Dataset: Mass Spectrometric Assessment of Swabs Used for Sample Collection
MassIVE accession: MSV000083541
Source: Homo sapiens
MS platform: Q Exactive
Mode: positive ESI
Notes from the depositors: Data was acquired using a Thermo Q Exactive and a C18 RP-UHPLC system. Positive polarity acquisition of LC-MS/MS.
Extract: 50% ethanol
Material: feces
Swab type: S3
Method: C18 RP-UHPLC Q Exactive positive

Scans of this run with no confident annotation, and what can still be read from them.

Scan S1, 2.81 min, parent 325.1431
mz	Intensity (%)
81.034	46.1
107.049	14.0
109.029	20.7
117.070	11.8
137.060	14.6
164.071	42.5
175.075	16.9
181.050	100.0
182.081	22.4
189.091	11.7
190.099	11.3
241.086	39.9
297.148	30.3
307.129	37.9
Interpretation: Mass differences fit CO to 297.148. Fragments: 297.148 C19H21O3+, 241.086 C15H13O3+, 181.050 C9H9O4+, 81.034 C5H5O+. C20H21O4+; most likely C20H20O4 as [M+H]+. No structure assigned. Confidence 0.84.

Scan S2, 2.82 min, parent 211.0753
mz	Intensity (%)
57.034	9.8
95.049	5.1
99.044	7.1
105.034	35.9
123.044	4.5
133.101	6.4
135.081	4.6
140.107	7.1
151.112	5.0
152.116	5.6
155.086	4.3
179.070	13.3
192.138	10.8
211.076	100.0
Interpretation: Fragments: 155.086 C12H11+, 123.044 C7H7O2+, 105.034 C7H5O+, 95.049 C6H7O+, 57.034 C3H5O+. Ion formula probably C14H11O2+.

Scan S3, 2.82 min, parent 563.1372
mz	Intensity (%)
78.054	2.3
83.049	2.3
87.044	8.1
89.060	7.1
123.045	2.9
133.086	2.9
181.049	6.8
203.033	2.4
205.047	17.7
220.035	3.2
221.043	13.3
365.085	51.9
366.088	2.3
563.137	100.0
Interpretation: Fragment formulas: 365.085 C15H18NaO9+, 221.043 C9H10NaO5+, 205.047 C9H10NaO4+, 87.044 C4H7O2+. [M+Na]+ of C24H28O14; a weak lead is COc1cc(C(=O)OCC2OC(Oc3c(OC)cc(C(=O)O)cc3OC)C(O)C(O)C2O)cc(OC)c1O or something close to it. Class: Tannins. Confidence 0.60.
Structure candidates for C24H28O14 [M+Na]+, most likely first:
60% COc1cc(C(=O)OCC2OC(Oc3c(OC)cc(C(=O)O)cc3OC)C(O)C(O)C2O)cc(OC)c1O
12% COc1cc(C(=O)OCC2OC(OC(=O)c3cc(OC)c(O)c(OC)c3)C(O)C(O)C2O)cc(OC)c1O
28% other

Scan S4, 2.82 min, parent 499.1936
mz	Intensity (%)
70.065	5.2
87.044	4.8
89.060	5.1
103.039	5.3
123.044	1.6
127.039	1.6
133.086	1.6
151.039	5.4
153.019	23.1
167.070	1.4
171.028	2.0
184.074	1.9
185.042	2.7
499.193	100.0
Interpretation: Small ions: 133.086 C6H13O3+, 103.039 C4H7O3+, 89.060 C4H9O2+, 87.044 C4H7O2+, 70.065 C4H8N+. Often a marker: 89.060 (polyethylene glycol unit), 70.065 (proline immonium); isomers are possible. No formula scored well. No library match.

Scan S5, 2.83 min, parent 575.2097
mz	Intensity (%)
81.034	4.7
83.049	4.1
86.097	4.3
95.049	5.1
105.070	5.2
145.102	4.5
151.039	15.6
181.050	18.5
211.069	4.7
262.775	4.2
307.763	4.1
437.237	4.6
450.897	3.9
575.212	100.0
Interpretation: Small ions: 145.102 C11H13+, 105.070 C8H9+, 95.049 C6H7O+, 86.097 C5H12N+, 81.034 C5H5O+. Often a marker: 86.097 (leucine or isoleucine immonium); isomers are possible. No formula scored well. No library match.

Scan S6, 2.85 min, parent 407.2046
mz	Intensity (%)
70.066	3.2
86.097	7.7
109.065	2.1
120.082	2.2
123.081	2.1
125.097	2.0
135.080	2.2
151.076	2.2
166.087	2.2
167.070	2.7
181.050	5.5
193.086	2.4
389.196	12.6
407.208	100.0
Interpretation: Small ions: 166.087 C9H12NO2+, 123.081 C8H11O+, 120.082 C8H10N+, 86.097 C5H12N+, 70.066 C4H8N+. Often a marker: 120.082 (phenylalanine immonium), 86.097 (leucine or isoleucine immonium), 70.066 (proline immonium); isomers are possible. No formula scored well. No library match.

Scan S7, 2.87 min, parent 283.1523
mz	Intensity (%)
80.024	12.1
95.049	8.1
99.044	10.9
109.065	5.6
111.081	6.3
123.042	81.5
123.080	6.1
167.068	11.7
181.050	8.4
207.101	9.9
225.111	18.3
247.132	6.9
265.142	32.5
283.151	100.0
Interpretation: Mass differences fit H2O to 265.142. Small ions: 111.081 C7H11O+, 109.065 C7H9O+, 99.044 C5H7O2+, 95.049 C6H7O+. Tentative formulas, best first: C13H24NaO5+ (90% of fragment height). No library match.

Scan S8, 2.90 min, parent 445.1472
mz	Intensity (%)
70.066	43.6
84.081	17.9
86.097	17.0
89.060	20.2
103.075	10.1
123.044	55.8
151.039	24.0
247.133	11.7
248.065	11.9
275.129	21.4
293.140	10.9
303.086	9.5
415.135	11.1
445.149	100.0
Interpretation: Small ions: 123.044 C7H7O2+, 89.060 C4H9O2+, 86.097 C5H12N+, 84.081 C5H10N+, 70.066 C4H8N+. Often a marker: 89.060 (polyethylene glycol unit), 86.097 (leucine or isoleucine immonium), 84.081 (lysine or pipecolate immonium); isomers are possible. No formula scored well. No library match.

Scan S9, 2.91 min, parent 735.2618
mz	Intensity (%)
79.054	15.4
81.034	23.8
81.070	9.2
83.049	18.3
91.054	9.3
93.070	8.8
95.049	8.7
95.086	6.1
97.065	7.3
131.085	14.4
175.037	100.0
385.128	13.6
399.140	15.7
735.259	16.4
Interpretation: Small ions: 131.085 C10H11+, 91.054 C7H7+, 83.049 C5H7O+, 81.034 C5H5O+, 79.054 C6H7+. Tentative formulas, best first: C37H44NaO14+ (90% of fragment height). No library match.

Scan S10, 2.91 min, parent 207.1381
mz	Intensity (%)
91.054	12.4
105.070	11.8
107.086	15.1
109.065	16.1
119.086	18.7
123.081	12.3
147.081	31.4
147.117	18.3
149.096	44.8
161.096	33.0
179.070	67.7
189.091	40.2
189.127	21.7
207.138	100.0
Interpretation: Mass differences fit H2O to 189.127, C2H6O to 161.096, C2H4O2 to 147.117. C13H19O2+; most likely C13H18O2 as [M+H]+. No structure assigned. Confidence 0.74.

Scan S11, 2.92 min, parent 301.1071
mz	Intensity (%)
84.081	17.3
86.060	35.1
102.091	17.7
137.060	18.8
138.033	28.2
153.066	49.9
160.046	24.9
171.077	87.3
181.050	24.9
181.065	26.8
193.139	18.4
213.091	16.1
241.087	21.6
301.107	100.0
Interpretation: Mass differences fit C2H4O2 to 241.087. Small ions: 171.077 C7H11N2O3+, 153.066 C7H9N2O2+, 102.091 C5H12NO+, 86.060 C4H8NO+, 84.081 C5H10N+. Often a marker: 84.081 (lysine or pipecolate immonium); isomers are possible. No formula scored well. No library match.

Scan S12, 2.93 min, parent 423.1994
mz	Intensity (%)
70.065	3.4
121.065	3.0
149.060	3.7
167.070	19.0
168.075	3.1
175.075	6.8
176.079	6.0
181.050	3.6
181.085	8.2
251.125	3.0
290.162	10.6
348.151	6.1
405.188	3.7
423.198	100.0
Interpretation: Small ions: 70.065 C4H8N+. Often a marker: 70.065 (proline immonium); isomers are possible. No formula scored well. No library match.

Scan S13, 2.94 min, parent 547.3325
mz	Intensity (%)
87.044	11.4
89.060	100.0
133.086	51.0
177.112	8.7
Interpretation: [M+H]+ of C24H50O13; probably dodecaethylene glycol, OCCOCCOCCOCCOCCOCCOCCOCCOCCOCCOCCOCCO or a near isomer. Class: Organooxygen compounds. Confidence 0.82.
Structure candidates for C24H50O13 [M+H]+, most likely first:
42% dodecaethylene glycol, OCCOCCOCCOCCOCCOCCOCCOCCOCCOCCOCCOCCO
58% other

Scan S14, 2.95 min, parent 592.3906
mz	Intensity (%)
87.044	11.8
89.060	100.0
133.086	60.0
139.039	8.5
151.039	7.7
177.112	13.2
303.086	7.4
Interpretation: C26H58NO13+; most likely C26H54O13 as [M+NH4]+. No structure assigned. Class: Organooxygen compounds. Confidence 0.74.
Structure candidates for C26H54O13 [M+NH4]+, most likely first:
30% CCOCCOCCOCCOCCOCCOCCOCCOCCOCCOCCOCCOCCO
5% OCCOCCOCCOCCOCCOCCCCOCCOCCOCCOCCOCCOCCO
65% other

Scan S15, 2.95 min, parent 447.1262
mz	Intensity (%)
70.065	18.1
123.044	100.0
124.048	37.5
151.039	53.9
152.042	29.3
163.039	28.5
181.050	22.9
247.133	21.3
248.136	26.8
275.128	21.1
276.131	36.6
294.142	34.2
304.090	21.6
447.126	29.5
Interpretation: Small ions: 123.044 C7H7O2+, 70.065 C4H8N+. Often a marker: 70.065 (proline immonium); isomers are possible. Tentative formulas, best first: C17H23N2O12+ (96% of fragment height). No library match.

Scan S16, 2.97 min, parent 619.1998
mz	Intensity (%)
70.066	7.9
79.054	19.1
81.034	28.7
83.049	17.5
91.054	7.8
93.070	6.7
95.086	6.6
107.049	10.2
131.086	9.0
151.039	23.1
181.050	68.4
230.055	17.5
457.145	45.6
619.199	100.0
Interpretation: Small ions: 131.086 C10H11+, 83.049 C5H7O+, 81.034 C5H5O+, 79.054 C6H7+, 70.066 C4H8N+. Tentative formulas, best first: C25H35N2O16+ (97% of fragment height). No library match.

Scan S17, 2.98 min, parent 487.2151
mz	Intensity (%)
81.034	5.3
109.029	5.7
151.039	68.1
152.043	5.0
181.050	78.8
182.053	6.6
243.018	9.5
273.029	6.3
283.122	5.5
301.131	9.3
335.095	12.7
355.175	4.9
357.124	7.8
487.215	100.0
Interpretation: Ion formula probably C21H36NaO11+. Confidence 0.51.

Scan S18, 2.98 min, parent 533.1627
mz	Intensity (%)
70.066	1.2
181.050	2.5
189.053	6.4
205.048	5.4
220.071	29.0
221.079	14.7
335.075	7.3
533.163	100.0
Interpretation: Fragment formulas: 335.075 C14H16NaO8+, 221.079 C10H14NaO4+. C24H30NaO12+; most likely C24H30O12 as [M+Na]+. No structure assigned. Confidence 0.88.

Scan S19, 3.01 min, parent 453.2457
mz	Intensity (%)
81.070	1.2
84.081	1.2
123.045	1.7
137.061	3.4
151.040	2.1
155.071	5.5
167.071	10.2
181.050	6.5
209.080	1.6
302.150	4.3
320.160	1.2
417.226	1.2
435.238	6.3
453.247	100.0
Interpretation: Mass differences fit 2 H2O to 417.226. Small ions: 155.071 C8H11O3+, 137.061 C8H9O2+, 123.045 C7H7O2+, 84.081 C5H10N+, 81.070 C6H9+. No formula scored well. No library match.

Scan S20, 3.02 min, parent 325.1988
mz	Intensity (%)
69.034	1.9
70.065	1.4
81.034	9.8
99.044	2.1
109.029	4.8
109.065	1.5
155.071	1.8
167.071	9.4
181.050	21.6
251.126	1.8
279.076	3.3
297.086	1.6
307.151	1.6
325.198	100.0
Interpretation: Small ions: 109.065 C7H9O+, 109.029 C6H5O2+, 99.044 C5H7O2+, 81.034 C5H5O+, 69.034 C4H5O+. No formula scored well. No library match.

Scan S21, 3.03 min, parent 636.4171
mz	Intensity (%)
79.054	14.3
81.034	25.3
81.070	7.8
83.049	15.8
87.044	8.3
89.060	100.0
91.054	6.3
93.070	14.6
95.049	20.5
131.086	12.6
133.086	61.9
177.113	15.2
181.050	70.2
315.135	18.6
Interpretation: Fragment formulas: 181.050 C9H9O4+, 89.060 C4H9O2+. Ion formula probably C28H62NO14+. Confidence 0.54.
Structure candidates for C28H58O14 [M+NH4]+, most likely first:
14% OCCOCCOCCOCCOCCOCCOCCCCOCCOCCOCCOCCOCCOCCO (in silico)
86% other

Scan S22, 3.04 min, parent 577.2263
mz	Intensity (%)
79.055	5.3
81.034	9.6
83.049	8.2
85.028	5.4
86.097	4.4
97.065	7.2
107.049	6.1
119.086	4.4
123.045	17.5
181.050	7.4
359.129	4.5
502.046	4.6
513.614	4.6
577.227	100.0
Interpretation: Small ions: 123.045 C7H7O2+, 97.065 C6H9O+, 85.028 C4H5O2+, 83.049 C5H7O+, 81.034 C5H5O+. No formula scored well. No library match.

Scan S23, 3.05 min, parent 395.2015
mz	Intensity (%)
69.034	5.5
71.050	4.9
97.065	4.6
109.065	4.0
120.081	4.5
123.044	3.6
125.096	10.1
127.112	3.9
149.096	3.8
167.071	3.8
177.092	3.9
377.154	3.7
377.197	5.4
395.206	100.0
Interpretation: Small ions: 125.096 C8H13O+, 120.081 C8H10N+, 97.065 C6H9O+, 71.050 C4H7O+, 69.034 C4H5O+. Often a marker: 120.081 (phenylalanine immonium); isomers are possible. No formula scored well. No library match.

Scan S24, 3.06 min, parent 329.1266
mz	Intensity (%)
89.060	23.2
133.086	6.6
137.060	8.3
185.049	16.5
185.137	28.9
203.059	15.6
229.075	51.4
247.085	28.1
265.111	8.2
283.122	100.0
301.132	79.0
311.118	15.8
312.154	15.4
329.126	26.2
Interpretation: Reads as metal adduct ion. Confidence 0.79.

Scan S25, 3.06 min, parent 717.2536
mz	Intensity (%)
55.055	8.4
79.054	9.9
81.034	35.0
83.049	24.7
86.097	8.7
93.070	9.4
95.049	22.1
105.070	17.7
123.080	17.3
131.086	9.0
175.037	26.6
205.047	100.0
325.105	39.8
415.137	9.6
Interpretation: Small ions: 105.070 C8H9+, 95.049 C6H7O+, 83.049 C5H7O+, 81.034 C5H5O+, 79.054 C6H7+. No formula scored well. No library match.

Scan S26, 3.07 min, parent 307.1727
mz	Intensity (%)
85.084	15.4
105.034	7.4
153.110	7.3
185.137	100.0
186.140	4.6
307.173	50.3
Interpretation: Tentative formulas, best first: C18H27O2S+ (66% of fragment height). The first would be C18H26O2S as [M+H]+. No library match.

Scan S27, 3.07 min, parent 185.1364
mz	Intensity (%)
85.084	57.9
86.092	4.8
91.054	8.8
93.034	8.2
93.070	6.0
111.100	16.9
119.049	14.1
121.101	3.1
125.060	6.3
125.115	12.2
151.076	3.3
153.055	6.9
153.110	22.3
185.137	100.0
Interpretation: Mass differences fit CH4O to 153.110, C2H4O2 to 125.115. No formula scored well. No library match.

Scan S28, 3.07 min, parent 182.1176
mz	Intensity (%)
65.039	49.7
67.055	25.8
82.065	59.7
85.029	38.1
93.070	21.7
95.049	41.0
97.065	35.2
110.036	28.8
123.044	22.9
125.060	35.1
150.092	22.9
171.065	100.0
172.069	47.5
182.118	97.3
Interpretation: Mass differences fit CH4O to 150.092, C3H9N to 123.044. Assigned ions: 95.049 C6H7O+, 85.029 C4H5O2+, 82.065 C5H8N+, 65.039 C5H5+. Ion formula C10H16NO2+; adduct and structure open. Confidence 0.99.

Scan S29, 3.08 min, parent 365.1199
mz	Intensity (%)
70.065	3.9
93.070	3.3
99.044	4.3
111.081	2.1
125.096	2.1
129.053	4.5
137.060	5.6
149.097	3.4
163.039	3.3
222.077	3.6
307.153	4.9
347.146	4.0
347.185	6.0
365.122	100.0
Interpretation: Small ions: 149.097 C10H13O+, 111.081 C7H11O+, 99.044 C5H7O2+, 93.070 C7H9+, 70.065 C4H8N+. Often a marker: 70.065 (proline immonium); isomers are possible. No formula scored well. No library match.
